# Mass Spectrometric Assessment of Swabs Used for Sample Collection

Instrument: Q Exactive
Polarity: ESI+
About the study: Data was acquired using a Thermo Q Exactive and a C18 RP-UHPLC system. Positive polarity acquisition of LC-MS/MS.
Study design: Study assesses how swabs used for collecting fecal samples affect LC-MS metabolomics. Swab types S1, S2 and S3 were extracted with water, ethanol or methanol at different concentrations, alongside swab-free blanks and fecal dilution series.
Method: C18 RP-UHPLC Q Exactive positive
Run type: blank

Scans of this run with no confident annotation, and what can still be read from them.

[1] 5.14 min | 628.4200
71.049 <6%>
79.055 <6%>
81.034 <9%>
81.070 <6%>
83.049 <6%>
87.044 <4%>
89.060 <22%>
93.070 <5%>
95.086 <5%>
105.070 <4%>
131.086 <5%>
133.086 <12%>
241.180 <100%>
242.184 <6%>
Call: Low-mass fragments fit 95.086 C7H11+, 89.060 C4H9O2+, 81.070 C6H9+, 79.055 C6H7+. Formula: undetermined. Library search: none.

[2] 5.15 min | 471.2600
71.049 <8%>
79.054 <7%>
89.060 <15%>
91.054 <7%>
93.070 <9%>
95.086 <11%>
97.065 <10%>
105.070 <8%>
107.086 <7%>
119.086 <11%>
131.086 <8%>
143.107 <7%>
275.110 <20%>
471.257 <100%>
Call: Low-mass fragments fit 131.086 C10H11+, 119.086 C9H11+, 107.086 C8H11+, 105.070 C8H9+, 95.086 C7H11+, 93.070 C7H9+, 91.054 C7H7+, 89.060 C4H9O2+. Formula: undetermined. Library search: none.

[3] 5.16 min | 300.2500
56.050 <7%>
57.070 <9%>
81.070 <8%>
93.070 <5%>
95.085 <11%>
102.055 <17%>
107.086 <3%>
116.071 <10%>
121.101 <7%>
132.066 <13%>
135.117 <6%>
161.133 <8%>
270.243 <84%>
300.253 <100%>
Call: Low-mass fragments fit 95.085 C7H11+, 93.070 C7H9+, 81.070 C6H9+, 57.070 C4H9+, 56.050 C3H6N+. Formula: undetermined. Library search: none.

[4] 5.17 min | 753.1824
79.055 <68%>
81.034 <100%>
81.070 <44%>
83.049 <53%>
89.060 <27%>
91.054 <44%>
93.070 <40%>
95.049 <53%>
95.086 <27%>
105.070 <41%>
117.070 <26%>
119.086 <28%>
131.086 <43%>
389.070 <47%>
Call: Low-mass fragments fit 131.086 C10H11+, 119.086 C9H11+, 105.070 C8H9+, 93.070 C7H9+, 91.054 C7H7+, 89.060 C4H9O2+, 81.070 C6H9+, 79.055 C6H7+. Tentative formulas, best first: C40H33O15+ 0.14; C33H37O20+ 0.10. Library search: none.

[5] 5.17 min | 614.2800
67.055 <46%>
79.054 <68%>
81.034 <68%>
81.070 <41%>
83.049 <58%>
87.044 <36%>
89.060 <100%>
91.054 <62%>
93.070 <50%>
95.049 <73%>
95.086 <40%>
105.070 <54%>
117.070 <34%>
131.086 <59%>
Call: Tentative composition C29H44NO13+.

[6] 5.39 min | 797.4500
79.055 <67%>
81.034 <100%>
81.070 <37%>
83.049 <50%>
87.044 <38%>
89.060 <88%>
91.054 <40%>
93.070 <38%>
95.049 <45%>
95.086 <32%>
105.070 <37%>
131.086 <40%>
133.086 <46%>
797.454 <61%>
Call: Ion C36H70NaO17+, likely [M+Na]+ of C36H70O17; structure open. Likely class: Carboxylic acids and derivatives. This ion alone may not settle the call.

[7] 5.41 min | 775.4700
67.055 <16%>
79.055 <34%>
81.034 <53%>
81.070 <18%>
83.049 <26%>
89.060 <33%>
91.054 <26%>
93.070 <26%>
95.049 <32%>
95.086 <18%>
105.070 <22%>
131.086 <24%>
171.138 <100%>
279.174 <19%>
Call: Tentative composition C36H71O17+. This ion alone may not settle the call.

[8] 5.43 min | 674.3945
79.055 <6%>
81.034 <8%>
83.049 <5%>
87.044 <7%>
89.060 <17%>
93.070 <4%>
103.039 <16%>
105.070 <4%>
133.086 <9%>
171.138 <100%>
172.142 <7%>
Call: Low-mass fragments fit 103.039 C4H7O3+, 89.060 C4H9O2+, 87.044 C4H7O2+, 79.055 C6H7+. Formula: undetermined. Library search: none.

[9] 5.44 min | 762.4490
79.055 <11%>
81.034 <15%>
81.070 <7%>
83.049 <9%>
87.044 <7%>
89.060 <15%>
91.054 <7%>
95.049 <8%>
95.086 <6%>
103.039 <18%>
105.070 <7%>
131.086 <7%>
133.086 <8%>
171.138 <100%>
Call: Low-mass fragments fit 131.086 C10H11+, 105.070 C8H9+, 103.039 C4H7O3+, 91.054 C7H7+, 89.060 C4H9O2+, 87.044 C4H7O2+, 81.070 C6H9+, 79.055 C6H7+. Formula: undetermined. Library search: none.

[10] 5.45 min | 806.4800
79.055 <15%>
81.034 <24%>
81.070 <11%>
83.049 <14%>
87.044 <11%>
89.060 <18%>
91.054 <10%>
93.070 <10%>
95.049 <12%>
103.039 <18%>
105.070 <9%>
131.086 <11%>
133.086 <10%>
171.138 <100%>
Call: Tentative composition C40H73NO13P+.

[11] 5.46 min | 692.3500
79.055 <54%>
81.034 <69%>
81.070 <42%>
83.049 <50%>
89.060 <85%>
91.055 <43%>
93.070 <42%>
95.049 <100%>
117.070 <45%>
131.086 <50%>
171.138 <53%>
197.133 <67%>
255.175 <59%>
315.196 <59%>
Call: Tentative composition C32H54NO15+.

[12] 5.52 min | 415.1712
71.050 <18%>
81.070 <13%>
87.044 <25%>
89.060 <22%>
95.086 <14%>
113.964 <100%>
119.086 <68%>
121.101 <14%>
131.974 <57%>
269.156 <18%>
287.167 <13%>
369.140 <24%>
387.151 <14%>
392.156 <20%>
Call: Low-mass fragments fit 121.101 C9H13+, 119.086 C9H11+, 95.086 C7H11+, 89.060 C4H9O2+, 87.044 C4H7O2+, 81.070 C6H9+, 71.050 C4H7O+. Tentative formulas, best first: C19H31N2O4S2+ 0.13. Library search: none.

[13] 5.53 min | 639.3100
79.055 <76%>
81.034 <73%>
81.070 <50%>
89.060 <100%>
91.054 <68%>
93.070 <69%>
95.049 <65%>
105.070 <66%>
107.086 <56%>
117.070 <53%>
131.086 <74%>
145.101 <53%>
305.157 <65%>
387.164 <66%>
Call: Low-mass fragments fit 145.101 C11H13+, 131.086 C10H11+, 107.086 C8H11+, 105.070 C8H9+, 93.070 C7H9+, 91.054 C7H7+, 89.060 C4H9O2+, 79.055 C6H7+. Formula: undetermined. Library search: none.

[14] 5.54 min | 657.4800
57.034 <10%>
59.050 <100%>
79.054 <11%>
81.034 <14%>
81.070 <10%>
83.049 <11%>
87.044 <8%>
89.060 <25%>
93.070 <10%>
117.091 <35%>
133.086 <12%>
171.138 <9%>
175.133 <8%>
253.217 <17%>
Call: Tentatively PPG (11), CC(O)COC(C)COC(C)COC(C)COC(C)COC(C)COC(C)COC(C)COC(C)COC(C)COC(C)CO (C33H68O12, [M+H]+).
Possible structures for C33H68O12 [M+H]+ (probability): PPG (11), CC(O)COC(C)COC(C)COC(C)COC(C)COC(C)COC(C)COC(C)COC(C)COC(C)COC(C)CO: 0.65; something else: 0.35

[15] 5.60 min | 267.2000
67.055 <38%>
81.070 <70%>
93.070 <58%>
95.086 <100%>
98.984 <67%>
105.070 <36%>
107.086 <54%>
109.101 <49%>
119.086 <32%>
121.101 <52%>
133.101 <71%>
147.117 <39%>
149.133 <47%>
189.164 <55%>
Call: Low-mass fragments fit 67.055 C5H7+. Formula: undetermined. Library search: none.

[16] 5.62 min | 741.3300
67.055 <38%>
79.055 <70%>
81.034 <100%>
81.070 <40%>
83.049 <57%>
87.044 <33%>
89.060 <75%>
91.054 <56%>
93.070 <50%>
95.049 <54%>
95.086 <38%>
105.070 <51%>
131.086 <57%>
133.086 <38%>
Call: Low-mass fragments fit 131.086 C10H11+, 105.070 C8H9+, 95.086 C7H11+, 93.070 C7H9+, 91.054 C7H7+, 89.060 C4H9O2+, 81.070 C6H9+, 79.055 C6H7+. Tentative formulas, best first: C36H53O16+ 0.25; C29H58O19P+ 0.14; C31H53N2O18+ 0.10. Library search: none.

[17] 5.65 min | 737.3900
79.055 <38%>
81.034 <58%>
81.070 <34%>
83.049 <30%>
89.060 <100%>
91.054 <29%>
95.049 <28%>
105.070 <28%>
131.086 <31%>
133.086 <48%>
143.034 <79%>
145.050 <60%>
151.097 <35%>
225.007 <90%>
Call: Low-mass fragments fit 131.086 C10H11+, 105.070 C8H9+, 91.054 C7H7+, 89.060 C4H9O2+, 81.070 C6H9+, 79.055 C6H7+. Formula: undetermined. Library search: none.

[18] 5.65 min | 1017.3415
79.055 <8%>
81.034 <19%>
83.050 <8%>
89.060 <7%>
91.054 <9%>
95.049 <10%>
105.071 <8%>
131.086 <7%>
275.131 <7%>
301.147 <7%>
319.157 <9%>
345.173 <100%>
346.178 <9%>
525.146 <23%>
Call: Low-mass fragments fit 131.086 C10H11+, 105.071 C8H9+, 91.054 C7H7+, 89.060 C4H9O2+, 83.050 C5H7O+, 79.055 C6H7+. Formula: undetermined. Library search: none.

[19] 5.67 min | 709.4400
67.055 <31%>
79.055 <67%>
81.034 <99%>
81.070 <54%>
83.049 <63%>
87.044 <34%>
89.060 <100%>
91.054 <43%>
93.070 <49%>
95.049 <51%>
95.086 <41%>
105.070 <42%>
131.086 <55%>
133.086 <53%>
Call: Low-mass fragments fit 131.086 C10H11+, 105.070 C8H9+, 95.086 C7H11+, 93.070 C7H9+, 91.054 C7H7+, 89.060 C4H9O2+, 81.070 C6H9+, 79.055 C6H7+. Formula: undetermined. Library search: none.

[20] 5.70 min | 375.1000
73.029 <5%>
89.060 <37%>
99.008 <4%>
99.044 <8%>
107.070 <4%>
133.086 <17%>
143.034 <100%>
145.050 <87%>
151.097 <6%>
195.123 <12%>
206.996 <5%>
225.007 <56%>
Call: Low-mass fragments fit 89.060 C4H9O2+, 73.029 C3H5O2+. Formula: undetermined. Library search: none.

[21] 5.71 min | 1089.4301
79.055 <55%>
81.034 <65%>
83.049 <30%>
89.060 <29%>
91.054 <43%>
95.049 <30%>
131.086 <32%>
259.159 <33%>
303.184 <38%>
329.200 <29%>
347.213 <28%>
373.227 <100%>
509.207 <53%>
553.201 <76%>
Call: Low-mass fragments fit 131.086 C10H11+, 91.054 C7H7+, 89.060 C4H9O2+, 79.055 C6H7+. Formula: undetermined. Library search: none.

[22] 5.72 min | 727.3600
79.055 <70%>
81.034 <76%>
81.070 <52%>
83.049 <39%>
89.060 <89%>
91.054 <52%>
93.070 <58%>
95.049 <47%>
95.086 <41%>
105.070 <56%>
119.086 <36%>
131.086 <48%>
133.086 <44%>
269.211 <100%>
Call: Low-mass fragments fit 131.086 C10H11+, 105.070 C8H9+, 95.086 C7H11+, 93.070 C7H9+, 91.054 C7H7+, 89.060 C4H9O2+, 81.070 C6H9+, 79.055 C6H7+. Tentative formulas, best first: C40H56O10P+ 0.13; C29H59O20+ 0.10. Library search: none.

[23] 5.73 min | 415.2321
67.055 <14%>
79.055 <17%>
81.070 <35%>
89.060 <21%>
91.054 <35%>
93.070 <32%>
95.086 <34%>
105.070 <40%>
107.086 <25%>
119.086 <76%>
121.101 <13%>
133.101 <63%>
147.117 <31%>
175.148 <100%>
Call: Ion C21H35O8+, likely [M+H]+ of C21H34O8; structure open.
Possible structures for C21H34O8 [M+H]+ (probability): CC(=O)OC(C)C=CC1=C(C)CC(OC2OC(CO)C(O)C(O)C2O)CC1(C)C (in silico): 0.11; something else: 0.89

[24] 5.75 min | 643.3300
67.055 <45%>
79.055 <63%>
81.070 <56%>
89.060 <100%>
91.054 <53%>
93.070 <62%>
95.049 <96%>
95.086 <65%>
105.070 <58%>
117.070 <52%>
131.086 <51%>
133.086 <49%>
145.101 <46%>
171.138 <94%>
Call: Ion C32H51O13+, likely [M+H]+ of C32H50O13; structure open.

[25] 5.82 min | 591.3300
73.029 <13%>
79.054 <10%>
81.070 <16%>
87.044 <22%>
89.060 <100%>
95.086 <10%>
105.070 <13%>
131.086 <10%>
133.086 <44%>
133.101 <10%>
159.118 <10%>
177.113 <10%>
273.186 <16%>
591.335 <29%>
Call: Low-mass fragments fit 159.118 C12H15+, 131.086 C10H11+, 105.070 C8H9+, 95.086 C7H11+, 89.060 C4H9O2+, 87.044 C4H7O2+, 81.070 C6H9+, 73.029 C3H5O2+. Formula: undetermined. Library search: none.

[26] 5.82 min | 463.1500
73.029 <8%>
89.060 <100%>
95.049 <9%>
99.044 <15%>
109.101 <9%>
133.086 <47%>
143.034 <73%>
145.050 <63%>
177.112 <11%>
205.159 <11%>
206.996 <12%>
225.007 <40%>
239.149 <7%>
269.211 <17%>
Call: [M+H]+ of C16H30O13S; a weak lead is O=C(O)CC(C(=O)OCCOCCOCCOCCOCCOCCO)S(=O)(=O)O or something close to it.
Possible structures for C16H30O13S [M+H]+ (probability): O=C(O)CC(C(=O)OCCOCCOCCOCCOCCOCCO)S(=O)(=O)O: 0.32; O=C(CC(C(=O)O)S(=O)(=O)O)OCCOCCOCCOCCOCCOCCO (in silico): 0.03; something else: 0.65

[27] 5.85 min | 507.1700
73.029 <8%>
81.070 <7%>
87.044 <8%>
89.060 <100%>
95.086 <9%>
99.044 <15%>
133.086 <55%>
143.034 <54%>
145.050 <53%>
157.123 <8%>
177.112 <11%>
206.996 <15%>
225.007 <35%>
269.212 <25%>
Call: Ion C18H35O14S+, likely [M+H]+ of C18H34O14S; structure open.
Possible structures for C18H34O14S [M+H]+ (probability): O=C(O)CC(C(=O)OCCOCCOCCOCCOCCOCCOCCO)S(=O)(=O)O (in silico): 0.09; O=C(CC(C(=O)O)S(=O)(=O)O)OCCOCCOCCOCCOCCOCCOCCO (in silico): 0.05; something else: 0.86

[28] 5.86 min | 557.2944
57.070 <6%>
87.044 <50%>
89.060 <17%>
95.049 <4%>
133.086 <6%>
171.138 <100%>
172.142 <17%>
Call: Low-mass fragments fit 89.060 C4H9O2+, 87.044 C4H7O2+, 57.070 C4H9+. Tentative formulas, best first: C28H45O11+ 0.15. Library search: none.

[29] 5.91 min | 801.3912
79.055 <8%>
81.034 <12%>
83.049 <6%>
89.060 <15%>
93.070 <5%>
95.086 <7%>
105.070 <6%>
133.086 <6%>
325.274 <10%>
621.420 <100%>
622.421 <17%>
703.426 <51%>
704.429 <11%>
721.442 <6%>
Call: Low-mass fragments fit 105.070 C8H9+, 95.086 C7H11+, 93.070 C7H9+, 89.060 C4H9O2+, 79.055 C6H7+. Formula: undetermined. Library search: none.
